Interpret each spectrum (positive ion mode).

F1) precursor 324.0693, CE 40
> (70.0651, 9%) [C4H8N+]
> (84.0808, 6%) [C5H10N+]
> (89.9636, 7%)
> (134.0599, 8%) [C8H8NO+]
> (148.0370, 100%) [C6H7NNaO2+]
> (148.0756, 7%) [C9H10NO+]
> (184.0454, 8%) [C4H10NO7+]
> (241.0248, 5%)
> (258.9972, 9%)
> (261.1100, 6%)
-> Tentative composition C12H15NNaO8+. Estimated probability 0.69.

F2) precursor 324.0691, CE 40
> (61.0397, 5%)
> (70.0652, 4%) [C4H8N+]
> (84.0807, 11%) [C5H10N+]
> (89.9638, 4%)
> (134.0599, 5%) [C8H8NO+]
> (148.0369, 100%) [C6H7NNaO2+]
> (148.0752, 4%)
> (184.0451, 9%) [C4H10NO7+]
> (229.0502, 5%)
> (261.1094, 6%)
-> Tentative composition C12H15NNaO8+. Estimated probability 0.69.

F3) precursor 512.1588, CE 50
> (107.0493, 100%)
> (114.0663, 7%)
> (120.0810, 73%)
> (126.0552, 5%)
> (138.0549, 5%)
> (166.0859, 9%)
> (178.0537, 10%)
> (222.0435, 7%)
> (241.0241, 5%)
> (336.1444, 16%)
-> Small ions: 138.0549 C7H8NO2+, 120.0810 C8H10N+, 114.0663 C4H8N3O+, 107.0493 C7H7O+.

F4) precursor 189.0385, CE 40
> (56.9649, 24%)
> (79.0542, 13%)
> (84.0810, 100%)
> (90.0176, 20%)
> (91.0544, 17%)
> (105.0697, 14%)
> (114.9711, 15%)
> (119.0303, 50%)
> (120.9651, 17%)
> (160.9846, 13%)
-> Small ions: 91.0544 C7H7+.

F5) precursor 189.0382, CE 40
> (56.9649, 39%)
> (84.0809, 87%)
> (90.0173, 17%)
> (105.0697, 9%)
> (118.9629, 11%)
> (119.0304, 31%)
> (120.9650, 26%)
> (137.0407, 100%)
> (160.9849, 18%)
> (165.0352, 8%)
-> Not annotated.

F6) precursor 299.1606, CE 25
> (100.0759, 100%) [C5H10NO+]
> (167.0565, 10%)
> (169.1338, 76%) [C9H17N2O+]
> (182.0814, 5%) [C9H12NO3+]
> (241.0244, 4%)
> (256.0132, 7%)
> (263.9817, 5%)
> (281.1498, 21%) [C14H21N2O4+ (loss of H2O)]
> (281.9920, 4%)
> (299.1604, 25%) [precursor]
-> Tentative composition C14H23N2O5+. Estimated probability 0.63.

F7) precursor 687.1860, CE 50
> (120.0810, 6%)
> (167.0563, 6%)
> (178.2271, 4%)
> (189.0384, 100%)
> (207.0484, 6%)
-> Small ions: 167.0563 C6H7N4O2+, 120.0810 C8H10N+.

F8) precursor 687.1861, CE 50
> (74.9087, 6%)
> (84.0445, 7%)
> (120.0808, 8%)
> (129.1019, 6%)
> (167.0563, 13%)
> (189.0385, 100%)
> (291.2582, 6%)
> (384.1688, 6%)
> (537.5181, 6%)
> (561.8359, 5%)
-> Small ions: 167.0563 C6H7N4O2+, 120.0808 C8H10N+, 84.0445 C4H6NO+.

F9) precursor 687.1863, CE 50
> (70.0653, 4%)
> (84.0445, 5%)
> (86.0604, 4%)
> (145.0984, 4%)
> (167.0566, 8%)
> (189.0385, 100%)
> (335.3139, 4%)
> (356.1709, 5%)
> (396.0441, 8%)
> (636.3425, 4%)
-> Small ions: 167.0566 C6H7N4O2+, 84.0445 C4H6NO+.

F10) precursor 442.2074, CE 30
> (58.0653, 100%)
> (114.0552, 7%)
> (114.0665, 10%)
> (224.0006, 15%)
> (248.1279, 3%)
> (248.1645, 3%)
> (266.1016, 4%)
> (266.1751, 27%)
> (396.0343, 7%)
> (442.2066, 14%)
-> Mass differences fit C6H8O6 to 266.1751. Small ions: 114.0665 C4H8N3O+, 114.0552 C5H8NO2+, 58.0653 C3H8N+.

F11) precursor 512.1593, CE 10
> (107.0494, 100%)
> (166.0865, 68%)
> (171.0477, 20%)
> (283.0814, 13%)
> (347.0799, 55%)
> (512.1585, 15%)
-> Tentative formulas, best first: C23H30NO10S+ (score 0.87, explains 100%). If C23H30NO10S+: fragments: 347.0799 C14H19O8S+, 283.0814 C13H15O7+, 171.0477 C8H11O2S+, 166.0865 C9H12NO2+, 107.0494 C7H7O+.

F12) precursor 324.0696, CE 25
> (148.0372, 100%) [C6H7NNaO2+]
> (324.0695, 6%) [precursor]
-> Tentative composition C12H15NNaO8+. Another ion of the same compound would help confirm this. Estimated probability 0.84.

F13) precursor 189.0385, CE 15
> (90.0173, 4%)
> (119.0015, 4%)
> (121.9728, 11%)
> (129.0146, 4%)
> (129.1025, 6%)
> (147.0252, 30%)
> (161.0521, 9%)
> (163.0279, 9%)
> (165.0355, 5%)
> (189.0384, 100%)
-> No annotation.

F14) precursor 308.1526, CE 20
> (122.0273, 5%) [C3H8NO2S+]
> (151.1120, 8%) [C10H15O+]
> (185.0811, 14%) [C9H13O4+]
> (244.1547, 100%) [C12H22NO4+ (loss of CH4OS)]
> (254.1212, 4%) [C13H20NO2S+ (loss of 3 H2O)]
> (255.1050, 4%) [C13H19O3S+ (loss of 2 H2O + NH3)]
> (272.1317, 8%) [C13H22NO3S+ (loss of 2 H2O)]
> (290.1423, 5%) [C13H24NO4S+ (loss of H2O)]
-> Likely formula C13H25NO5S ([M+H]+, ion C13H26NO5S+). Estimated probability 0.74.

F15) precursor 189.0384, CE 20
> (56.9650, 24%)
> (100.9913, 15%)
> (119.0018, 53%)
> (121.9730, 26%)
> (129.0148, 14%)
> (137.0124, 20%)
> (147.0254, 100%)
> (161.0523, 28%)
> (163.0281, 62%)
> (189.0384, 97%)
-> No annotation.

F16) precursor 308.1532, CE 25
> (83.0494, 7%) [C5H7O+]
> (85.0287, 15%) [C4H5O2+]
> (109.0651, 4%)
> (122.0273, 4%) [C3H8NO2S+]
> (123.1171, 6%) [C9H15+]
> (151.1121, 8%) [C10H15O+]
> (185.0811, 37%) [C9H13O4+]
> (244.1547, 100%) [C12H22NO4+ (loss of CH4OS)]
> (254.1212, 4%)
> (272.1319, 4%) [C13H22NO3S+ (loss of 2 H2O)]
-> Tentative composition C13H26NO5S+. A better scan would help confirm this. Estimated probability 0.86.

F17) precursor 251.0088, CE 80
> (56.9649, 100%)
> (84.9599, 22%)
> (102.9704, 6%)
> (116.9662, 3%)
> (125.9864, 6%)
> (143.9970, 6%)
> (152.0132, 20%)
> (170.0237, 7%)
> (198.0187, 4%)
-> Probably not a sample metabolite as such: calcium adduct ion, CaC7H7N4O4+. Estimated probability 0.65.

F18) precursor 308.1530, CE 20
> (185.0811, 13%) [C9H13O4+]
> (238.9865, 4%)
> (244.1547, 100%) [C12H22NO4+ (loss of CH4OS)]
> (256.9971, 6%)
> (266.9815, 8%)
-> Tentative composition C13H26NO5S+. A better scan would help confirm this. Estimated probability 0.86.

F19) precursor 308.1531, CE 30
> (83.0494, 25%) [C5H7O+]
> (85.0286, 61%) [C4H5O2+]
> (107.0858, 10%) [C8H11+]
> (109.0651, 10%) [C7H9O+]
> (123.1171, 16%) [C9H15+]
> (133.1014, 10%) [C10H13+]
> (151.1120, 13%) [C10H15O+]
> (165.0734, 8%) [C10H13S+]
> (185.0811, 86%) [C9H13O4+]
> (244.1546, 100%) [C12H22NO4+ (loss of CH4OS)]
-> Tentative composition C13H26NO5S+. A better scan would help confirm this. Estimated probability 0.86.

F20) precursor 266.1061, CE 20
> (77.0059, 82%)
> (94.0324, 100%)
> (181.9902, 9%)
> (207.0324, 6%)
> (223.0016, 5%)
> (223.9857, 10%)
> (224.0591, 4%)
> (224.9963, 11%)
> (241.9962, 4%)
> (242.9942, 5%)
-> Tentative formulas, best first: C10H20NO5S+ (score 0.43, explains 61%).

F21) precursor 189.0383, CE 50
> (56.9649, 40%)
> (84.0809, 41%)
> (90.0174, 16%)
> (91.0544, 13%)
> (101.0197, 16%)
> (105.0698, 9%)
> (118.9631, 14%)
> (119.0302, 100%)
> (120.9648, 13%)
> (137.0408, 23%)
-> Small ions: 91.0544 C7H7+.

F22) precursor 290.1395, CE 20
> (110.0716, 5%)
> (123.1170, 3%) [C9H15+]
> (130.0866, 4%) [C6H12NO2+]
> (151.1119, 4%) [C10H15O+]
> (156.0770, 6%)
> (168.1022, 55%) [C9H14NO2+]
> (244.1084, 3%)
> (248.9007, 3%)
> (272.1303, 6%)
> (290.1390, 100%) [precursor]
-> [M+H]+ of C16H19NO4; a weak lead is Benzoylecgonine, CN1C2CCC1C(C(=O)O)C(OC(=O)c1ccccc1)C2 or something close to it. Likely class: Benzene and substituted derivatives. Estimated probability 0.52.
Ranked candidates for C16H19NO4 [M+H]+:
- Benzoylecgonine, CN1C2CCC1C(C(=O)O)C(OC(=O)c1ccccc1)C2 (0.32)
- Norcocaine, COC(=O)C1C2CCC(CC1OC(=O)c1ccccc1)N2 (0.21)
- something else (0.47)

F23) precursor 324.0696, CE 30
> (131.9858, 3%)
> (148.0373, 100%) [C6H7NNaO2+]
> (239.0115, 5%)
> (258.0140, 5%)
> (258.9984, 3%)
-> Tentative composition C12H15NNaO8+. Another ion of the same compound would help confirm this. Estimated probability 0.84.

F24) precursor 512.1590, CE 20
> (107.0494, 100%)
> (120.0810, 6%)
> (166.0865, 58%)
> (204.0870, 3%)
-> Tentative formulas, best first: C23H30NO10S+ (score 0.89, explains 94%). If C23H30NO10S+: fragment formulas: 166.0865 C9H12NO2+, 107.0494 C7H7O+.

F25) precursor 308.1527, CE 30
> (77.0057, 25%) [C2H5OS+]
> (83.0493, 24%) [C5H7O+]
> (85.0285, 72%) [C4H5O2+]
> (164.0819, 18%)
> (165.0850, 22%)
> (185.0809, 87%) [C9H13O4+]
> (238.9857, 29%)
> (240.0176, 29%)
> (244.1542, 100%) [C12H22NO4+ (loss of CH4OS)]
> (256.9967, 30%)
-> Tentative composition C13H26NO5S+. A better scan would help confirm this. Estimated probability 0.86.

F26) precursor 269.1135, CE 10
> (94.0290, 2%) [C5H4NO+]
> (194.9850, 1%)
> (197.0922, 1%) [C9H13N2O3+ (loss of C3H4O2)]
> (211.1080, 14%) [C10H15N2O3+ (loss of C2H2O2)]
> (222.9804, 3%)
> (227.9948, 3%)
> (240.9907, 5%)
> (245.9830, 1%)
> (246.0049, 2%)
> (269.1133, 100%) [precursor]
-> Likely formula C12H16N2O5 ([M+H]+, ion C12H17N2O5+). A better scan would help confirm this. Estimated probability 0.84.

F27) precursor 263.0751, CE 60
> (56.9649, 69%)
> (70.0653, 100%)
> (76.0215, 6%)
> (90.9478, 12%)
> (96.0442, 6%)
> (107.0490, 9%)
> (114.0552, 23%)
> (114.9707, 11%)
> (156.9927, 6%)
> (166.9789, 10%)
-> Small ions: 114.0552 C5H8NO2+, 107.0490 C7H7O+, 96.0442 C5H6NO+, 70.0653 C4H8N+.

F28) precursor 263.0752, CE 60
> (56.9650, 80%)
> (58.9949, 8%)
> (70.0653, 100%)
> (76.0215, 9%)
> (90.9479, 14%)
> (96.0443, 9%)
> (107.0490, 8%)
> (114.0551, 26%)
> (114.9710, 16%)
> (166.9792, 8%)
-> Small ions: 114.0551 C5H8NO2+, 107.0490 C7H7O+, 96.0443 C5H6NO+, 70.0653 C4H8N+.

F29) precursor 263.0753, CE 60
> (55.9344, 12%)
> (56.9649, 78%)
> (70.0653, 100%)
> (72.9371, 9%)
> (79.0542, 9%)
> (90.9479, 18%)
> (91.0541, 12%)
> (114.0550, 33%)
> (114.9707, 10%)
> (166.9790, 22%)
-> Small ions: 114.0550 C5H8NO2+, 91.0541 C7H7+, 79.0542 C6H7+, 70.0653 C4H8N+.

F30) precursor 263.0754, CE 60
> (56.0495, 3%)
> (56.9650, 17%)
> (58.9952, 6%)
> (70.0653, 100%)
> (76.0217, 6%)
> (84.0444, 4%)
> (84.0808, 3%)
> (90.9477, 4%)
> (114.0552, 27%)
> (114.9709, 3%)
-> Small ions: 114.0552 C5H8NO2+, 70.0653 C4H8N+.

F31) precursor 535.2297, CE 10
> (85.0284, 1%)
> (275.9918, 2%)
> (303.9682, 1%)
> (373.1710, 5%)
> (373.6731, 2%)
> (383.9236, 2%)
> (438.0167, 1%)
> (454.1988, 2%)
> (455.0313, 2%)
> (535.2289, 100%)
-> Small ions: 85.0284 C4H5O2+.

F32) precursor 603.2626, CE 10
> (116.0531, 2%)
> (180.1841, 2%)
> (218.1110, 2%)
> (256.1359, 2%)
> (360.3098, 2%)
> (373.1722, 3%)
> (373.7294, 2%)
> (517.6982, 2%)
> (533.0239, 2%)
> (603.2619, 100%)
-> Ion formula C24H39N6O12+; adduct and structure open. A better scan would help confirm this.

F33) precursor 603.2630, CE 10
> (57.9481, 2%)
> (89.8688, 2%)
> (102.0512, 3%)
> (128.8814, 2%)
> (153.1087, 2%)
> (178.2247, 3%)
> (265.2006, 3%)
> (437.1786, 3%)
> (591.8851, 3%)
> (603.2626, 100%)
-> Ion formula C24H39N6O12+; adduct and structure open. A better scan would help confirm this.

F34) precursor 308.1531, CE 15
> (77.0056, 3%)
> (94.0324, 7%) [C2H8NOS+]
> (185.0809, 4%)
> (244.1547, 100%) [C12H22NO4+ (loss of CH4OS)]
> (266.0374, 9%)
> (267.0402, 6%)
> (284.0480, 6%)
> (308.1507, 7%) [precursor]
-> Tentative composition C13H26NO5S+. A better scan would help confirm this. Estimated probability 0.86.

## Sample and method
Species named by the depositors: Homo sapiens
Data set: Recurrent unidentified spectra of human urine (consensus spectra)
